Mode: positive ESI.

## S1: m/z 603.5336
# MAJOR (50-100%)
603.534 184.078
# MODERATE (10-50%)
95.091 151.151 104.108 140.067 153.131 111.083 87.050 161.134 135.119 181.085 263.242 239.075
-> Best ion formula, uncertain: C39H71O4+. Much of the strong signal is not assigned to this ion. Retention 478 s.

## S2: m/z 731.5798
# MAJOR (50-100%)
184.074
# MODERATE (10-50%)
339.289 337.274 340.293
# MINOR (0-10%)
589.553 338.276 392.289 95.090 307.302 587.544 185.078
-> Best ion formula, uncertain: C41H81NO7P+. What was isolated is the M+1 isotope of that ion. Estimated probability 0.79. Retention 531 s.

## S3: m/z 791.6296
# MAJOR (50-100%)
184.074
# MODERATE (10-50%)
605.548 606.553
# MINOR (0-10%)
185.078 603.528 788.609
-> Best ion formula, uncertain: C44H89NO8P+. What was isolated is the M+1 isotope of that ion. Estimated probability 0.60. Retention 538 s.

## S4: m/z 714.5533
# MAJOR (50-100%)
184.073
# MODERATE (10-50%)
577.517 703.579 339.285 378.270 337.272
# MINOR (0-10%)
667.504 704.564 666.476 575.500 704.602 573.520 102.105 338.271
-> Best ion formula, uncertain: C39H77N3O6P+. Another ion of the same compound would help confirm this. Estimated probability 0.60. Retention 540 s.
Peak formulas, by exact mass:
- 184.073 C5H15NO4P+

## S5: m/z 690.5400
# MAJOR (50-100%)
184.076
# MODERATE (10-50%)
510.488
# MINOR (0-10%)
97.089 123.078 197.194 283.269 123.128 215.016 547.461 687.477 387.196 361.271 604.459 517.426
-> Likely the lipid PC O-30:1 (C38H76NO7P, [M+H]+). Estimated probability 0.74. Retention 582 s.
Peak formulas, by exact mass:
- 184.076 C12H10NO+
- 510.488 C32H64NO3+

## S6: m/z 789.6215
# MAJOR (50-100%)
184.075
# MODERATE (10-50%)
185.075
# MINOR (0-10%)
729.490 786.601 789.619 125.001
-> Tentatively the lipid PC 36:1 (C44H86NO8P, [M+H]+). What was isolated is the M+1 isotope of that ion. Estimated probability 0.69. Retention 691 s.

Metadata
Source: Homo sapiens
Instrument: maXis
Preparation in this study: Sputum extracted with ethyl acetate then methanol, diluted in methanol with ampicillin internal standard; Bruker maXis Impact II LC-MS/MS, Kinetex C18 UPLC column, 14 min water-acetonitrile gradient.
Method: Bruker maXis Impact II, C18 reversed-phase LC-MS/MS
Material: sputum
Clinical group: cystic fibrosis
Extract: ethyl acetate and methanol
Dataset: Longitudinal CF Sputum Samples
Keywords: Cystic Fibrosis
